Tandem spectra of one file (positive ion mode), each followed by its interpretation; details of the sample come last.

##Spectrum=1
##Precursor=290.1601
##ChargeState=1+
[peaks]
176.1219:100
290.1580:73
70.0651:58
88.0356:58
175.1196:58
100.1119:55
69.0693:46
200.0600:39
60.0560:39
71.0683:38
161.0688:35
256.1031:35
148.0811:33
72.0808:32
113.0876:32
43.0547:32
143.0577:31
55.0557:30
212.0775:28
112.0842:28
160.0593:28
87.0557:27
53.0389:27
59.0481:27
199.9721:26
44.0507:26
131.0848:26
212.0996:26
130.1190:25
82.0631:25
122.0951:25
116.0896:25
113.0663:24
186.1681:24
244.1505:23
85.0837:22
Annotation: By mass alone: 131.0848 C10H11+, 100.1119 C6H14N+, 87.0557 C3H7N2O+, 72.0808 C4H10N+, 70.0651 C4H8N+, 69.0693 C5H9+, 59.0481 C3H7O+, 53.0389 C4H5+, 43.0547 C3H7+. Possible markers: 70.0651 (proline immonium).

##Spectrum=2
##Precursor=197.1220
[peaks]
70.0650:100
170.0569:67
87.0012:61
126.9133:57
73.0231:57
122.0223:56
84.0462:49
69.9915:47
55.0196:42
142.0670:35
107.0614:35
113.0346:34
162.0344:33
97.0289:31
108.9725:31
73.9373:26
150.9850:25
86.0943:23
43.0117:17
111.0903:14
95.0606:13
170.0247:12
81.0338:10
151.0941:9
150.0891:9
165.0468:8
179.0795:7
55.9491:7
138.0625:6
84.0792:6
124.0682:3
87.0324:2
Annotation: No annotation.

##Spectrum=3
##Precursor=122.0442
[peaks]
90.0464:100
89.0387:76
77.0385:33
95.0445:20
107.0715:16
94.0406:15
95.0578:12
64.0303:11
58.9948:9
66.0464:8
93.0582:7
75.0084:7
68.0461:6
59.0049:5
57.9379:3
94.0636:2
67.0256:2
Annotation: By mass alone: 75.0084 C2H3O3+.

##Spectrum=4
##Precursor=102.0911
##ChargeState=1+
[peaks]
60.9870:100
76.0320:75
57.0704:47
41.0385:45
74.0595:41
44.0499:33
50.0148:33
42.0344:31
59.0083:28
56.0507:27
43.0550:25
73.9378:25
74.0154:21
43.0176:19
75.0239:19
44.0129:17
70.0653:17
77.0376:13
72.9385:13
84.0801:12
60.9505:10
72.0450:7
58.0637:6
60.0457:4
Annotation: Ion formula C5H12NO+; adduct and structure open.

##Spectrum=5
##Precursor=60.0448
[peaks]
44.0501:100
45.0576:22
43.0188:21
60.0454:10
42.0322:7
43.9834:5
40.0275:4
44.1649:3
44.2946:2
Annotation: Ion formula C2H6NO+; adduct and structure open.

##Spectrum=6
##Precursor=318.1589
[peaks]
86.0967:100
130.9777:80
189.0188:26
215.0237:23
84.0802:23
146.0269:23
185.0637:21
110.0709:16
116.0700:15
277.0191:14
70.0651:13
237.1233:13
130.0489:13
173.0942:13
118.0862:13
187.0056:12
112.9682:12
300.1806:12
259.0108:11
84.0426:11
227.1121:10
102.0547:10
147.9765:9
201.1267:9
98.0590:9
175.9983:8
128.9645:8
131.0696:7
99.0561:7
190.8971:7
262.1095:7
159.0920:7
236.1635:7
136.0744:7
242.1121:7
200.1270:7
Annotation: By mass alone: 118.0862 C5H12NO2+, 116.0700 C5H10NO2+, 102.0547 C4H8NO2+, 99.0561 C4H7N2O+, 86.0967 C5H12N+, 84.0802 C5H10N+, 70.0651 C4H8N+. Possible markers: 86.0967 (leucine or isoleucine immonium), 84.0802 (lysine or pipecolate immonium).

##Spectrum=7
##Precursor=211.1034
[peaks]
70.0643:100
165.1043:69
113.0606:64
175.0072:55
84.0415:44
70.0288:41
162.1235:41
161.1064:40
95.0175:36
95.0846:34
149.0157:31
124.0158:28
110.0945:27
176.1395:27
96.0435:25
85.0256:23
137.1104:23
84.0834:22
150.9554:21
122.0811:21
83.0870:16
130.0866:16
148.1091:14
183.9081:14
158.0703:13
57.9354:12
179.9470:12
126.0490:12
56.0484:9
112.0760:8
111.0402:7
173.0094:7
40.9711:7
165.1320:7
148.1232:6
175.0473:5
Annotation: By mass alone: 122.0811 C4H12NO3+, 70.0643 C4H8N+, 70.0288 C3H4NO+, 56.0484 C3H6N+. Possible markers: 70.0643 (proline immonium).

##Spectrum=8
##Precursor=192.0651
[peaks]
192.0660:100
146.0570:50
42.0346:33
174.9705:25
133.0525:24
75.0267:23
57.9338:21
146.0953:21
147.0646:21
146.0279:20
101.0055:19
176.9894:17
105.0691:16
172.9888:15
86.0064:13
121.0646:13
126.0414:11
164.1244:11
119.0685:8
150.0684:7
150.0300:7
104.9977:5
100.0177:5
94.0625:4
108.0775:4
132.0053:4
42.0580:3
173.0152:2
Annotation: Tentative composition C10H10NO3+.

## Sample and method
Sample origin: Homo sapiens
Instrument: 6545 Q-TOF LC/MS
Data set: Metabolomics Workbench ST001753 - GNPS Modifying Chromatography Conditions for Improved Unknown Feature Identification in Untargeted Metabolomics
Tags: GNPS
MassIVE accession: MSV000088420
